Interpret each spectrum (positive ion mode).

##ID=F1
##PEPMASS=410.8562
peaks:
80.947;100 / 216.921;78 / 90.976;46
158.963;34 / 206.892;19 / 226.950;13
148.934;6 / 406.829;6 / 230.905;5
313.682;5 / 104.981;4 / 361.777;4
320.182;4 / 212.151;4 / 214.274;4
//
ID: Reads as inorganic or metal-containing ion. Estimated probability 0.80. Retention 1034 s. Collision energy 27.

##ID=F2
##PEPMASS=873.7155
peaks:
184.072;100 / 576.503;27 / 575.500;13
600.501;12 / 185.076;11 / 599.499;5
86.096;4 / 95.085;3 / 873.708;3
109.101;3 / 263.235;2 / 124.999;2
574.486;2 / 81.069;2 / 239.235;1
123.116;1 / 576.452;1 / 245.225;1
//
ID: [M+H]+ of PC 42:1, C50H98NO8P. The selected precursor is its M+1 isotope peak. Estimated probability 0.93. Retention 987 s. Collision energy 27.

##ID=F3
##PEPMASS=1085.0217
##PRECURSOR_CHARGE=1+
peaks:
601.515;100 = C39H69O4+ / 787.748;99 = C52H99O4+ / 785.734;75 = C52H97O4+
109.100;13 = C8H13+ / 95.085;12 = C7H11+ / 226.950;10
630.605;10 / 525.991;9 / 83.085;9 = C6H11+
247.962;8 / 959.079;8 / 407.681;8
573.481;8 / 328.087;7
//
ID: Tentative composition C70H134NO6+. Retention 1038 s. Collision energy 27.

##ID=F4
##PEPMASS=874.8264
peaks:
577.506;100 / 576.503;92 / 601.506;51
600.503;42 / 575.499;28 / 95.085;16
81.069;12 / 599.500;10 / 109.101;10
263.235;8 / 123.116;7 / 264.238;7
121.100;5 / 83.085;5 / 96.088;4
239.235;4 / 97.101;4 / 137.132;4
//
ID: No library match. No formula scored well. By mass alone: 123.116 C9H15+, 109.101 C8H13+, 95.085 C7H11+, 81.069 C6H9+. The spectrum may be mixed. Retention 879 s. Collision energy 27.

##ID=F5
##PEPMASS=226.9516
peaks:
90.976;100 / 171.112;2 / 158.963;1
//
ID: Likely salt cluster ion: C3HO4F3Na3+. A better scan would help confirm this. Estimated probability 0.95. Retention 1029 s. Collision energy 27.

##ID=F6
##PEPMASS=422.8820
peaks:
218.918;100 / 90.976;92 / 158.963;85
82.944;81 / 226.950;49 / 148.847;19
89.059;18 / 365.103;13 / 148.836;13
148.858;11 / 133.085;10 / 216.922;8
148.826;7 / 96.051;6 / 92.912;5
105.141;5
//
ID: Reads as inorganic or metal-containing ion. Estimated probability 0.80. Retention 1035 s. Collision energy 27.

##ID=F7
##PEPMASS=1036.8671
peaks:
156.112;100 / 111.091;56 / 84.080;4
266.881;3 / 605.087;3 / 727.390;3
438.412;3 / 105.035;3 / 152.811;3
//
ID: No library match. No formula scored well. By mass alone: 156.112 C7H14N3O+, 111.091 C6H11N2+. Retention 878 s. Collision energy 27.

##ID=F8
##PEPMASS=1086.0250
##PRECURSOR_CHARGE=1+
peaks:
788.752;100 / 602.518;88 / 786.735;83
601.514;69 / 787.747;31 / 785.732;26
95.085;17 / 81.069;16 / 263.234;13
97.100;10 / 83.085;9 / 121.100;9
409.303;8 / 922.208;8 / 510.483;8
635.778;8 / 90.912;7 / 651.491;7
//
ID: The ion is C70H134NO6+. The selected precursor is its M+1 isotope peak. Retention 1031 s. Collision energy 27.

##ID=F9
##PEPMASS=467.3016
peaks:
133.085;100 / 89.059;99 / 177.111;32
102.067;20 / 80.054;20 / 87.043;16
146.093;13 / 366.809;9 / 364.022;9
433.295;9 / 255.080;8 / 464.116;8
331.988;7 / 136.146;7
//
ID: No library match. Formula candidates: C26H43O7+ (score 0.15, explains 61%). By mass alone: 133.085 C6H13O3+, 89.059 C4H9O2+, 87.043 C4H7O2+. The spectrum may be mixed. Retention 1071 s. Collision energy 27.

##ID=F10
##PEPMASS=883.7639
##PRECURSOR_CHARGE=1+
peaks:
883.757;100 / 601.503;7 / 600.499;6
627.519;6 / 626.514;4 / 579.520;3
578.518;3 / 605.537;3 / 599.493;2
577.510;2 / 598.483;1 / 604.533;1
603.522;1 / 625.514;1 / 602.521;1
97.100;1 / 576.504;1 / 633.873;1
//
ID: The ion is C55H102NaO6+. The selected precursor is its M+2 isotope peak. Retention 918 s. Collision energy 27.

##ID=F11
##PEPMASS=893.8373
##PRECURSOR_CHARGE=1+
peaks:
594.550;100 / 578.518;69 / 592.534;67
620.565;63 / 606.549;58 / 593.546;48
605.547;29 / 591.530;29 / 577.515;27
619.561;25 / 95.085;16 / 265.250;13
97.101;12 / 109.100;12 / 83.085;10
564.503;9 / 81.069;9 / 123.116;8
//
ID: The ion is C56H110NO6+. The selected precursor is its M+1 isotope peak. Retention 953 s. Collision energy 27.

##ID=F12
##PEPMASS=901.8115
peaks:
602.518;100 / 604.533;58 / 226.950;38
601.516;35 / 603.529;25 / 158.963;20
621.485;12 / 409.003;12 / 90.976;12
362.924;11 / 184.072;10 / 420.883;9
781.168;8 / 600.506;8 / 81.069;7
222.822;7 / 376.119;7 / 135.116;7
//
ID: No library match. No formula scored well. By mass alone: 135.116 C10H15+, 81.069 C6H9+. Retention 1062 s. Collision energy 27.

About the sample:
Species: Helicoverpa armigera
MS platform: Thermo Fusion Tribrid Orbitrap
Study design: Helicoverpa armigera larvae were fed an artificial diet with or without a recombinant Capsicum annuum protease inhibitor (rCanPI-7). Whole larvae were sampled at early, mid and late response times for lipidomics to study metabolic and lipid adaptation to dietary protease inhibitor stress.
Method: positive mode
Time: early response (0.5-6 h)
Medium: artificial diet
Treatment: artificial diet (control)
Material: whole larvae
Study: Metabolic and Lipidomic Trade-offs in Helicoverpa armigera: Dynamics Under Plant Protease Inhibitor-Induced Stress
